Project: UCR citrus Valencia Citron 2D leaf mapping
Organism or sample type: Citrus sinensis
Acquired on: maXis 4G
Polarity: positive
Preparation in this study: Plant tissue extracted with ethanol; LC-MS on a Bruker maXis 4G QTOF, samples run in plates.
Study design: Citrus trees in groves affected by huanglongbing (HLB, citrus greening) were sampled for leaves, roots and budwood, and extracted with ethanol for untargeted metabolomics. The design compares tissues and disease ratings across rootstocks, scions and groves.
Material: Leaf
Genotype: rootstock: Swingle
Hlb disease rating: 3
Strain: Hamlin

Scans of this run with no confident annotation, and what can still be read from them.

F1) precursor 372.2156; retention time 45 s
327.1601 (100.0) <C20H23O4+ loss of C2H7N> | 285.1147 (37.6) <C17H17O4+ loss of C5H13N> | 217.0610 (20.4) | 168.0600 (20.0) | 198.9516 (18.4) | 239.0715 (18.4) | 229.0860 (18.0) <C14H13O3+> | 276.8982 (16.4) | 260.9818 (14.8) | 127.0415 (14.4) | 237.0148 (13.6) | 346.9882 (13.6) | 185.0584 (12.4) <C12H9O2+> | 334.3647 (12.4) | 276.9415 (12.0) | 327.0907 (11.2) | 143.0462 (10.0) | 246.9675 (10.0) | 364.9019 (10.0) | 242.8920 (9.6) | 298.9975 (9.6) | 115.0376 (9.2) | 132.9619 (9.2) | 349.0482 (9.2) | 349.9174 (9.2) | 84.9594 (8.8) | 227.1031 (8.8) | 262.0944 (8.4)
Interpretation: Best ion formula, uncertain: C22H30NO4+. A better scan would help confirm this.

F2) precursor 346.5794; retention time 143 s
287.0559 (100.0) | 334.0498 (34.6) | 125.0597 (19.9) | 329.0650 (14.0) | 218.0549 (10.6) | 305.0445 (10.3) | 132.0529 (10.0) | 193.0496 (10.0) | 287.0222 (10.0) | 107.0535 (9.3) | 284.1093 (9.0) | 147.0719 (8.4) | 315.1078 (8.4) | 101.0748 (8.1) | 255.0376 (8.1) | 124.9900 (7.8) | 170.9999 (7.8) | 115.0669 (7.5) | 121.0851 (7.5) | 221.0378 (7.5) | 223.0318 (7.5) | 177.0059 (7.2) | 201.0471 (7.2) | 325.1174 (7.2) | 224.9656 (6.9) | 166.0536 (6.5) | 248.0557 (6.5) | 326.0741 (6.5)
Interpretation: Small ions: 121.0851 C5H13O3+.

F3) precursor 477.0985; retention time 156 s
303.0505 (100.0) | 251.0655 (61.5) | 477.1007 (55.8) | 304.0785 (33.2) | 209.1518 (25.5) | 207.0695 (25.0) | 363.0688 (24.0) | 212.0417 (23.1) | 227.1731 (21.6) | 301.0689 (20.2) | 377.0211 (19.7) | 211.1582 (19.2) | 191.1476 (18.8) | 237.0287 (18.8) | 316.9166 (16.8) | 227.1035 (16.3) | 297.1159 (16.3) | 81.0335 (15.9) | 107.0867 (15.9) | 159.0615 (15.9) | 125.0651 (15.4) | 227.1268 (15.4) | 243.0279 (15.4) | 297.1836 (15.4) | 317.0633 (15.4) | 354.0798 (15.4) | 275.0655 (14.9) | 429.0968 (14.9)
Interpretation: Losses from the precursor: CH4S to 429.0968, C6H8O6 to 301.0689. Small ions: 107.0867 C8H11+.

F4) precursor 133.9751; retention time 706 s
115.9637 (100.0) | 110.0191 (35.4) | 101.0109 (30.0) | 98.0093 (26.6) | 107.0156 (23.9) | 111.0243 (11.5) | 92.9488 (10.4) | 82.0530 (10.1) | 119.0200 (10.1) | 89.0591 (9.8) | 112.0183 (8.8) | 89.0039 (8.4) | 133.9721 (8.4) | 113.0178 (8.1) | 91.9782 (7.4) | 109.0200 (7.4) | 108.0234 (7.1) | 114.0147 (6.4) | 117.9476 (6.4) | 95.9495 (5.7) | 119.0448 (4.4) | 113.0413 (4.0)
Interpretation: Losses from the precursor: H2O to 115.9637.
